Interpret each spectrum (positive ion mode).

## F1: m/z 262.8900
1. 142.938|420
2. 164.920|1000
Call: Reads as inorganic or metal-containing ion. This scan alone may not settle the call. Retention time: 44 s.

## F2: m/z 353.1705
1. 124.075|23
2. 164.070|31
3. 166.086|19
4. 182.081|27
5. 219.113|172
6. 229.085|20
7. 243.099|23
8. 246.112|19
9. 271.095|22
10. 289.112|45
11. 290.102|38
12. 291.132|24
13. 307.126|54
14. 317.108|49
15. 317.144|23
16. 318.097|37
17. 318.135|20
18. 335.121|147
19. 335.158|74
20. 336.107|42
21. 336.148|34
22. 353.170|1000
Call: Fragments with one fitting formula: 124.075 C7H10NO+. Retention time: 178 s.

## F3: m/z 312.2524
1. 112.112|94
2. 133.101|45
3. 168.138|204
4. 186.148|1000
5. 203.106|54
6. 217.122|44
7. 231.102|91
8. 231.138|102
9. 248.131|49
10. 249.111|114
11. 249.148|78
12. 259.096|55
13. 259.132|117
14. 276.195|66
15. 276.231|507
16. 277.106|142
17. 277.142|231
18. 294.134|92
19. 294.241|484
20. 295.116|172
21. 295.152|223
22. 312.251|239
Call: Likely formula C18H33NO3 ([M+H]+, ion C18H34NO3+). Retention time: 300 s.
Peaks: 112.112 C7H14N+; 133.101 C10H13+; 168.138 C10H18NO+; 186.148 C10H20NO2+; 276.231 C18H30NO+ loss of 2 H2O; 294.241 C18H32NO2+ loss of H2O; 312.251 precursor

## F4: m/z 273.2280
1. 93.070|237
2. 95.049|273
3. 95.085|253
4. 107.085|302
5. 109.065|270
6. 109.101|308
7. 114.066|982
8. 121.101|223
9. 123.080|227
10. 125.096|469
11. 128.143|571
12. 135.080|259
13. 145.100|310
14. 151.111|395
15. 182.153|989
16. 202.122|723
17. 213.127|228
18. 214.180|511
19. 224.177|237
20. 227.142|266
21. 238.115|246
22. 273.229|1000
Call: Likely formula C13H28N4O2 ([M+H]+, ion C13H29N4O2+). This scan alone may not settle the call. Retention time: 336 s.
Peaks: 93.070 C7H9+; 95.049 C6H7O+; 95.085 C7H11+; 107.085 C8H11+; 109.065 C7H9O+; 109.101 C8H13+; 114.066 C4H8N3O+; 121.101 C9H13+; 123.080 C8H11O+; 125.096 C8H13O+; 128.143 C8H18N+; 135.080 C9H11O+; 145.100 C11H13+; 151.111 C10H15O+; 182.153 C11H20NO+ loss of C2H9N3O; 214.180 C12H24NO2+ loss of CH5N3; 273.229 precursor

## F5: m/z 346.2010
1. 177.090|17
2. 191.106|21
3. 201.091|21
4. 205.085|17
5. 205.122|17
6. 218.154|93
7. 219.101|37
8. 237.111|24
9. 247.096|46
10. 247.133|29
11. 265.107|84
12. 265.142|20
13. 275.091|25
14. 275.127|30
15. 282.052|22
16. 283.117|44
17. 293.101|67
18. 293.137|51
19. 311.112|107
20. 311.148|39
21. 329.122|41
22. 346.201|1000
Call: Unknown. Retention time: 235 s.

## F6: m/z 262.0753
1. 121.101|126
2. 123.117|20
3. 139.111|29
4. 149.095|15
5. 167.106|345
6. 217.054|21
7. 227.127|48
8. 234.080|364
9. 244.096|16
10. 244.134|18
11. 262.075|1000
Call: Reads as metal adduct ion. Retention time: 367 s.

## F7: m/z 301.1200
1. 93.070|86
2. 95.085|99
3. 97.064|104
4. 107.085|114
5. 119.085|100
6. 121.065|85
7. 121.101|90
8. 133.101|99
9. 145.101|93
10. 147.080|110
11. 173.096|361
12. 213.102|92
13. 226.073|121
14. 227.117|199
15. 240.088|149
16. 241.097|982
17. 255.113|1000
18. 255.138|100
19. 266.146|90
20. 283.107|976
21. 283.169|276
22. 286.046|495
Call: Fragments with one fitting formula: 145.101 C11H13+, 133.101 C10H13+, 121.101 C9H13+, 121.065 C8H9O+, 119.085 C9H11+, 107.085 C8H11+, 95.085 C7H11+, 93.070 C7H9+. Retention time: 358 s.

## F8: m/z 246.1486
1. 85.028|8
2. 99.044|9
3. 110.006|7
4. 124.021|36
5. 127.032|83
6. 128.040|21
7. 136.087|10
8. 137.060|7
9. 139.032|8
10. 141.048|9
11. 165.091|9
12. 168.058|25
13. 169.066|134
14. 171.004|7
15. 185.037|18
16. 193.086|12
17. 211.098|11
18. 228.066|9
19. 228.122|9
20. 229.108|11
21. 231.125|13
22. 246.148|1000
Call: Fragments with one fitting formula: 99.044 C5H7O2+, 85.028 C4H5O2+. Retention time: 118 s.

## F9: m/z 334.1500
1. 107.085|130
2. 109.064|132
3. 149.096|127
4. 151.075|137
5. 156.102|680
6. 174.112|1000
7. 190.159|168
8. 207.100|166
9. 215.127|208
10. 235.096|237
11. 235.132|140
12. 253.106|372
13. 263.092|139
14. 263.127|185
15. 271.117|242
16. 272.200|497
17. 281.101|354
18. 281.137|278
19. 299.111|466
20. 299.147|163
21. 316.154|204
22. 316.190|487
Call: Fragments with one fitting formula: 174.112 C8H16NO3+, 156.102 C8H14NO2+, 109.064 C7H9O+, 107.085 C8H11+. Retention time: 243 s.

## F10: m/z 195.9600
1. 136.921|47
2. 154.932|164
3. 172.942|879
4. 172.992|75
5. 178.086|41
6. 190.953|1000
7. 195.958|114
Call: Reads as inorganic or metal-containing ion. Retention time: 48 s.

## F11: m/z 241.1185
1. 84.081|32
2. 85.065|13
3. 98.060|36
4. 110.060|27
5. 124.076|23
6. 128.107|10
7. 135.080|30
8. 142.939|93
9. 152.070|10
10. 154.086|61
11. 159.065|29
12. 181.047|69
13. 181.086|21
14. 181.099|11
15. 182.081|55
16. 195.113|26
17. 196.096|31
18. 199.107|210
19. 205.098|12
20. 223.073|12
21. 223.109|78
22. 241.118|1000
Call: Ion formula probably C11H17N2O4+. Retention time: 51 s.
Peaks: 84.081 C5H10N+; 85.065 C5H9O+; 98.060 C5H8NO+; 110.060 C6H8NO+; 124.076 C7H10NO+; 128.107 C7H14NO+; 135.080 C9H11O+; 152.070 C8H10NO2+ loss of C3H7NO2; 154.086 C8H12NO2+ loss of C3H5NO2; 159.065 C7H11O4+ loss of C4H6N2; 181.086 C10H13O3+ loss of CH4N2O; 182.081 C9H12NO3+ loss of C2H5NO; 195.113 C10H15N2O2+ loss of CH2O2; 196.096 C10H14NO3+ loss of CH3NO; 199.107 C9H15N2O3+ loss of C2H2O; 241.118 precursor

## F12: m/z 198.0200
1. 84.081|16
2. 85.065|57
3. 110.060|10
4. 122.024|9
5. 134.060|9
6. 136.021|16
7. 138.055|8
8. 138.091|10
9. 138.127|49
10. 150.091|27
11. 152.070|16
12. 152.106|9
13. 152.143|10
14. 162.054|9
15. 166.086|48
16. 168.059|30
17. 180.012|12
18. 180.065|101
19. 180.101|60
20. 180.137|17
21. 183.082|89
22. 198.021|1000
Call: Fragments with one fitting formula: 138.055 C7H8NO2+, 110.060 C6H8NO+. Retention time: 135 s.

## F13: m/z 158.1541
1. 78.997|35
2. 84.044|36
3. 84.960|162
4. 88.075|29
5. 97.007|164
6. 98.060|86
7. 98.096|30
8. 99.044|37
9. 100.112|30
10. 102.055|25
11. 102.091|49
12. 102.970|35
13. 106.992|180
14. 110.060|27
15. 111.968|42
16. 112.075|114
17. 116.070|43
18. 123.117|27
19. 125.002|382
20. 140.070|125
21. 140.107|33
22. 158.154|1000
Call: Ion formula probably C9H20NO+. This scan alone may not settle the call. Retention time: 53 s.

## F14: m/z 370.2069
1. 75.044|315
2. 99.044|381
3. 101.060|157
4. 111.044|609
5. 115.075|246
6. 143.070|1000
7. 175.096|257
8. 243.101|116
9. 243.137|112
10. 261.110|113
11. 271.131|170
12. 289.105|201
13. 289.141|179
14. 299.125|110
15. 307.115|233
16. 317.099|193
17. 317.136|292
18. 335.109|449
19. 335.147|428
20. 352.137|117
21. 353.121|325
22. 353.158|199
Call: Ion formula probably C15H32NO9+. Much of the strong signal is not assigned to this ion. Retention time: 243 s.

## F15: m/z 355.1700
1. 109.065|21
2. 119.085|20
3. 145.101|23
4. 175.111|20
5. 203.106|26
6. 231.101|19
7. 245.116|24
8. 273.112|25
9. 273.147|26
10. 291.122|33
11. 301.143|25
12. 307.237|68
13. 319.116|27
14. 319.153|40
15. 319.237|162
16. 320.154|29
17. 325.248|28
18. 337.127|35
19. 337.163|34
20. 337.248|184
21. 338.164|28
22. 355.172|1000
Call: Fragments with one fitting formula: 145.101 C11H13+, 119.085 C9H11+, 109.065 C7H9O+. Retention time: 296 s.

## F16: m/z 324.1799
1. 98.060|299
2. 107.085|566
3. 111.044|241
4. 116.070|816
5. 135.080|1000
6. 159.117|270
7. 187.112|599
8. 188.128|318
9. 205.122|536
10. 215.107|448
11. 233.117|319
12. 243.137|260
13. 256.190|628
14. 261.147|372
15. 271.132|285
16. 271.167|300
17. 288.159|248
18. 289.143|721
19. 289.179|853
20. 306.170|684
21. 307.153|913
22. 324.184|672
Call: Mass differences fit NH3 to 307.153, H2O to 306.170, H2O + NH3 to 289.143, C3H9NO2 to 233.117. Fragments with one fitting formula: 159.117 C12H15+, 135.080 C9H11O+, 116.070 C5H10NO2+, 111.044 C6H7O2+, 107.085 C8H11+, 98.060 C5H8NO+. Retention time: 373 s.

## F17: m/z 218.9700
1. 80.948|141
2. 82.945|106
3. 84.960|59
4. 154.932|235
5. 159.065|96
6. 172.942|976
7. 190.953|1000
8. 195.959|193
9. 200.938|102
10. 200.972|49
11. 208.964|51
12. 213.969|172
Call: Reads as inorganic or metal-containing ion. Retention time: 50 s.

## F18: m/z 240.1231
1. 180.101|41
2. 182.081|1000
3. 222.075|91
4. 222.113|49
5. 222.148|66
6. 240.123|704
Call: Likely formula C12H17NO4 ([M+H]+, ion C12H18NO4+). Retention time: 57 s.
Peaks: 180.101 C10H14NO2+ loss of C2H4O2; 182.081 C9H12NO3+ loss of C3H6O; 240.123 precursor

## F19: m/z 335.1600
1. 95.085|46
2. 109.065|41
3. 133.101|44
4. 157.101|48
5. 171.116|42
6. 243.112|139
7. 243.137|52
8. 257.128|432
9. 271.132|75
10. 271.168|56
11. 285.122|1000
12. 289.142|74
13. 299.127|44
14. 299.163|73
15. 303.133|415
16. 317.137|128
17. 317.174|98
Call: Likely formula C17H22N2O5 ([M+H]+, ion C17H23N2O5+). Retention time: 351 s.
Peaks: 95.085 C7H11+; 109.065 C7H9O+; 133.101 C10H13+; 157.101 C12H13+; 171.116 C13H15+; 243.112 C14H15N2O2+ loss of C3H8O3; 243.137 C16H19O2+ loss of CH4N2O3; 257.128 C15H17N2O2+ loss of C2H6O3; 285.122 C16H17N2O3+ loss of CH6O2; 303.133 C16H19N2O4+ loss of CH4O

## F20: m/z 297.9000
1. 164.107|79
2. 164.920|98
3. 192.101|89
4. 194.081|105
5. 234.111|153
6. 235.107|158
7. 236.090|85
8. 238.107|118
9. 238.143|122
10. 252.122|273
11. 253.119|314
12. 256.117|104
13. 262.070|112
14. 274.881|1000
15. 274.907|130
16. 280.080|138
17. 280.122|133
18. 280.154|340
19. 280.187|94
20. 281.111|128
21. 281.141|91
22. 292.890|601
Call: Reads as inorganic or metal-containing ion. This scan alone may not settle the call. Retention time: 45 s.

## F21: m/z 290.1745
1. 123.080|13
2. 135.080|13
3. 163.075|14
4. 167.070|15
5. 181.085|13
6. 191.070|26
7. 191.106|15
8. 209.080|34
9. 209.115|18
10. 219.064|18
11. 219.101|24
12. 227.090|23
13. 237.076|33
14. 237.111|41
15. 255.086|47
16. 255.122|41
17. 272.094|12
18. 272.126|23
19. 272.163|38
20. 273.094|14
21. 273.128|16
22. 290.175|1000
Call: Probably not a sample metabolite as such: calcium adduct ion, CaC11H28N3O3+. Retention time: 180 s.

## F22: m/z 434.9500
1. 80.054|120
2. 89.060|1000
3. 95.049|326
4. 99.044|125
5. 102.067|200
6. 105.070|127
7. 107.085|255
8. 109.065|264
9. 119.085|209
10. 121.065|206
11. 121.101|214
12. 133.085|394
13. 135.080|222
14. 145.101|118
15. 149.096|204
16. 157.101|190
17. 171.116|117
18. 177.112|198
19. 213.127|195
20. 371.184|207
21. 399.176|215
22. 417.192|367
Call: Fragments with one fitting formula: 171.116 C13H15+, 157.101 C12H13+, 149.096 C10H13O+, 145.101 C11H13+, 135.080 C9H11O+, 121.101 C9H13+, 121.065 C8H9O+, 119.085 C9H11+, 109.065 C7H9O+, 107.085 C8H11+, 105.070 C8H9+, 99.044 C5H7O2+, 95.049 C6H7O+, 89.060 C4H9O2+. Often a marker: 89.060 (polyethylene glycol unit); isomers are possible. Retention time: 359 s.
